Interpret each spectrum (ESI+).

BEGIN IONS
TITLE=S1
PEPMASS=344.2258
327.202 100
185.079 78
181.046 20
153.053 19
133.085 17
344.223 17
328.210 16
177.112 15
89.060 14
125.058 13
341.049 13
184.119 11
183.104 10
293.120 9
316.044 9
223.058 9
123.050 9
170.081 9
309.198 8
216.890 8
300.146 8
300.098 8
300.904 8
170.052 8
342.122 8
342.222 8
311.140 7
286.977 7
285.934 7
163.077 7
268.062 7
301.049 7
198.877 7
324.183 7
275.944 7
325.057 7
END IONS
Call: Best ion formula, uncertain: C14H34NO8+. This spectrum alone may not be enough to confirm it. RT 2.4 min.

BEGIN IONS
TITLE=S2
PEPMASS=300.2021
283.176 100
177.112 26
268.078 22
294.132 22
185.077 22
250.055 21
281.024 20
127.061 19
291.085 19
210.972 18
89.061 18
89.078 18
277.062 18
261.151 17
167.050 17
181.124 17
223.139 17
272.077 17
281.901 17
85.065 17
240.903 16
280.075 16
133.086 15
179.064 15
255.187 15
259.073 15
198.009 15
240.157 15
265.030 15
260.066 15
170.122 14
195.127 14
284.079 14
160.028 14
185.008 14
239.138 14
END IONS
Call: Neutral losses: NH3 to 283.176. Small ions: 89.061 C4H9O2+. Commonly read as 89.061 (polyethylene glycol unit), though other structures fit. RT 2.3 min.

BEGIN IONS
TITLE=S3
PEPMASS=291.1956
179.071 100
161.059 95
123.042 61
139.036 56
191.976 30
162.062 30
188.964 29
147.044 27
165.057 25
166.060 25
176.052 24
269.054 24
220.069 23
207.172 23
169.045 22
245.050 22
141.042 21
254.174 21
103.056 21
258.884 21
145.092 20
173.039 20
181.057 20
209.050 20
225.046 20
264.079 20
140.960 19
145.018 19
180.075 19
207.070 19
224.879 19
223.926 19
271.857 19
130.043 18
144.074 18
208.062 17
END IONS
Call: Best ion formula, uncertain: C18H27O3+. Some main peaks are unassigned, so the spectrum may be mixed. RT 2.1 min.

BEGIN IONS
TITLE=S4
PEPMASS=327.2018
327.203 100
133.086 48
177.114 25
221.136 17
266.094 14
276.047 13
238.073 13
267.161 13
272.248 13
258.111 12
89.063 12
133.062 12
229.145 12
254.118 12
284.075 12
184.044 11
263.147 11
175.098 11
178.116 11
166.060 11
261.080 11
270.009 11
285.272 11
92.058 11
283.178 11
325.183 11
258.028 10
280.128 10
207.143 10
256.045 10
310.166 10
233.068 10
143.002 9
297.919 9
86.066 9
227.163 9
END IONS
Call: Tentatively heptaethylene glycol, OCCOCCOCCOCCOCCOCCOCCO (C14H30O8, [M+H]+). RT 2.5 min.

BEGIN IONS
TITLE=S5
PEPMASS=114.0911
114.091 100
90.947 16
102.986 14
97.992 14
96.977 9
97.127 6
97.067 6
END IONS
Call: Ion formula C6H12NO+; adduct and structure open. A better scan would help confirm this. RT 2.1 min.

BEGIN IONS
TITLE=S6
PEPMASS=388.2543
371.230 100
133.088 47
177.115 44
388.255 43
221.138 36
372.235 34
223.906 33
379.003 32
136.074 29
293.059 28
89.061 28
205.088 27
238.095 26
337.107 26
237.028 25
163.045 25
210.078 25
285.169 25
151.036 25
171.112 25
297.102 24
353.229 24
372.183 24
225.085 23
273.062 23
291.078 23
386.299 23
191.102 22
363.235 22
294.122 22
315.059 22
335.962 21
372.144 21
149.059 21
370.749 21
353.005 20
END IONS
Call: Best ion formula, uncertain: C16H38NO9+. This spectrum alone may not be enough to confirm it. Some main peaks are unassigned, so the spectrum may be mixed. RT 2.3 min.

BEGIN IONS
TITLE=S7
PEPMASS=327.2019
327.201 100 C14H31O8+ precursor
133.086 92 C6H13O3+
89.060 29 C4H9O2+
177.113 16 C8H17O4+
134.087 15
207.075 11
181.017 11
273.079 10
312.099 10
131.072 9
262.045 9
268.140 9
325.169 9
280.164 9
185.079 8
90.062 8
221.142 8
227.056 8
87.043 8
195.127 8
211.056 8
107.046 8
187.004 8
265.150 8
311.172 8 C13H27O8+ loss of CH4
124.082 7
213.109 7
223.151 7
308.045 7
309.211 7
81.074 7
117.086 7
149.102 7
285.280 7
101.064 7
177.056 7
END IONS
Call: Tentatively heptaethylene glycol, OCCOCCOCCOCCOCCOCCOCCO (C14H30O8, [M+H]+). Class: Organooxygen compounds. (p = 0.62). RT 2.5 min.
Structure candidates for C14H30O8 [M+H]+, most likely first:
heptaethylene glycol, OCCOCCOCCOCCOCCOCCOCCO 62%
not listed 38%

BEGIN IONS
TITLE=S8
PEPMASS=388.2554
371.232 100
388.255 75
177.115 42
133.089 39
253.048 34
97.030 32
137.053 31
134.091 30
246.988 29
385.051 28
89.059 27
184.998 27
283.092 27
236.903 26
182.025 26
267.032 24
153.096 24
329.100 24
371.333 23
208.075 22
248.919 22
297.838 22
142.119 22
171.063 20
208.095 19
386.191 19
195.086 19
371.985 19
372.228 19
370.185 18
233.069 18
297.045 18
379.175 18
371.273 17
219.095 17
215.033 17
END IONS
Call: Best ion formula, uncertain: C16H38NO9+. Some main peaks are unassigned, so the spectrum may be mixed. RT 2.4 min.

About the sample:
Organism: Homo sapiens
Mass spectrometer: maXis
Preparation in this study: Skin swabs extracted; C18 reversed-phase LC-MS/MS, positive mode, maXis qTOF.
This injection: method: C18 reversed-phase, positive mode, maXis; material: skin swab
Dataset: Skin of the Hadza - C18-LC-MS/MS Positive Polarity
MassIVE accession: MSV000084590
